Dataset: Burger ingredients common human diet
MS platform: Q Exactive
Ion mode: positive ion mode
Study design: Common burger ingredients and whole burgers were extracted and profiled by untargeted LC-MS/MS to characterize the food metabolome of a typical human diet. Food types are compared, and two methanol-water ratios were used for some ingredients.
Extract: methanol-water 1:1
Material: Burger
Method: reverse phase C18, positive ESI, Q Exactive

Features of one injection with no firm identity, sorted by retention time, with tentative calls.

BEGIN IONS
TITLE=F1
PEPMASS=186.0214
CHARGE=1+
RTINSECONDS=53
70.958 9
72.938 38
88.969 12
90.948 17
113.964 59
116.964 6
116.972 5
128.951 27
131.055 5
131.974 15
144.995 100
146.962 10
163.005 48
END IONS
Reads as inorganic or metal-containing ion.

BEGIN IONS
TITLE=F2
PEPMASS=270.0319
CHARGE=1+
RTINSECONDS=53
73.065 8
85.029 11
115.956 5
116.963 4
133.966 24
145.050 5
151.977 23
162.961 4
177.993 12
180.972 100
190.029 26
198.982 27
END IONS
Reads as inorganic or metal-containing ion.

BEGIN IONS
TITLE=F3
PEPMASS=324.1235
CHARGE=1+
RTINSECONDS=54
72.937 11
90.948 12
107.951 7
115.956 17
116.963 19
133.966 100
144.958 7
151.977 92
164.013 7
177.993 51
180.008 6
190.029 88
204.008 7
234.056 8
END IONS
Probably not a sample metabolite as such: iron adduct ion, FeC12H28O6+.

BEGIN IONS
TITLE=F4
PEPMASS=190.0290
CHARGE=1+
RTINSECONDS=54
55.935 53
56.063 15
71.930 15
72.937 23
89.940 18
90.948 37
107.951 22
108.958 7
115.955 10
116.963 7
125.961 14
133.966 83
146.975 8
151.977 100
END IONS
Reads as inorganic or metal-containing ion.

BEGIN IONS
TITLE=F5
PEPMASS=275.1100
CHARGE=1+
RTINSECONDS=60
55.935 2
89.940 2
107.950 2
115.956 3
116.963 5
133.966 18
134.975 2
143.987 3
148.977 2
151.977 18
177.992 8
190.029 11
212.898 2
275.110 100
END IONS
Ion formula C10H20NaO7+; adduct and structure open. This ion alone may not settle the call.

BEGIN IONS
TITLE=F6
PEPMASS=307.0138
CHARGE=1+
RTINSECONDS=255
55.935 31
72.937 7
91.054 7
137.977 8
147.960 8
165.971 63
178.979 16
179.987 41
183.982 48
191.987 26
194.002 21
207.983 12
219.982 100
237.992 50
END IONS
Reads as inorganic or metal-containing ion.

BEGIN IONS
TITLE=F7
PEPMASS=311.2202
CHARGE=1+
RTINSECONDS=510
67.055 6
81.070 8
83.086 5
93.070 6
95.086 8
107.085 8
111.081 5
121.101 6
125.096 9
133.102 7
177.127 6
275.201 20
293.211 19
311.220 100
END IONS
By mass alone: 133.102 C10H13+, 125.096 C8H13O+, 121.101 C9H13+, 111.081 C7H11O+, 107.085 C8H11+, 95.086 C7H11+, 93.070 C7H9+, 83.086 C6H11+, 81.070 C6H9+, 67.055 C5H7+.

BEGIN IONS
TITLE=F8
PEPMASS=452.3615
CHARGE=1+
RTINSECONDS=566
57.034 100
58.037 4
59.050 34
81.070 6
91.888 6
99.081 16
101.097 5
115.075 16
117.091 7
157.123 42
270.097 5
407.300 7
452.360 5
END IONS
By mass alone: 157.123 C9H17O2+, 117.091 C6H13O2+, 115.075 C6H11O2+, 99.081 C6H11O+, 81.070 C6H9+, 59.050 C3H7O+, 57.034 C3H5O+.

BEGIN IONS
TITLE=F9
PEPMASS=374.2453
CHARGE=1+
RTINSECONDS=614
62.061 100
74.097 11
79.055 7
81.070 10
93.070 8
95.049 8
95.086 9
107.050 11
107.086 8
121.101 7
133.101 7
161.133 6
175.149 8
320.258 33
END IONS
By mass alone: 161.133 C12H17+, 133.101 C10H13+, 121.101 C9H13+, 107.086 C8H11+, 107.050 C7H7O+, 95.086 C7H11+, 95.049 C6H7O+, 93.070 C7H9+, 81.070 C6H9+, 79.055 C6H7+, 74.097 C4H12N+, 62.061 C2H8NO+.

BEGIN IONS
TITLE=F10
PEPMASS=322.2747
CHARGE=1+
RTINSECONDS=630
62.061 100 C2H8NO+
67.055 7 C5H7+
69.070 4 C5H9+
81.070 12 C6H9+
93.070 5 C7H9+
95.086 10 C7H11+
107.086 7 C8H11+
109.102 6 C8H13+
121.101 4 C9H13+
135.117 5 C10H15+
243.211 6 C18H27+
261.222 6 C18H29O+
304.264 4 C20H34NO+
322.274 17 precursor
END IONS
Tentatively the lipid NAE 18:3 (C20H35NO2, [M+H]+).

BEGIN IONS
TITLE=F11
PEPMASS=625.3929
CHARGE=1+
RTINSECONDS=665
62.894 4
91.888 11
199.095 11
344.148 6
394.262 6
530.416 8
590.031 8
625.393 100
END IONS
Ion formula C32H58NaO10+; adduct and structure open. This ion alone may not settle the call.

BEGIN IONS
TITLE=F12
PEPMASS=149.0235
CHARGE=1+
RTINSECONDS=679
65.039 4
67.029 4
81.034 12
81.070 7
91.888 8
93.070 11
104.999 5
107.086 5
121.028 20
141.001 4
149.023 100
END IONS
Ion formula C8H5O3+; adduct and structure open.

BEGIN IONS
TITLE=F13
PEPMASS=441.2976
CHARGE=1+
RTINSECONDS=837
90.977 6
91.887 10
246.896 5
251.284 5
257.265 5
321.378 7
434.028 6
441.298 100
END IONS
Ion formula C26H42NaO4+; adduct and structure open. This ion alone may not settle the call.

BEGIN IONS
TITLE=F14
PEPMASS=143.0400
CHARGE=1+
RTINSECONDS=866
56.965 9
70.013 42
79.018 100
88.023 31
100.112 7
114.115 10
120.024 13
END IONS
No confident match or formula.

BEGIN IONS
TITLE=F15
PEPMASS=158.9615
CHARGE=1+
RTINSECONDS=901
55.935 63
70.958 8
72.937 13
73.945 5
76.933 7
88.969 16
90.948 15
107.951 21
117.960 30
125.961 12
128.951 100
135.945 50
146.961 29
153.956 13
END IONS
Reads as inorganic or metal-containing ion.
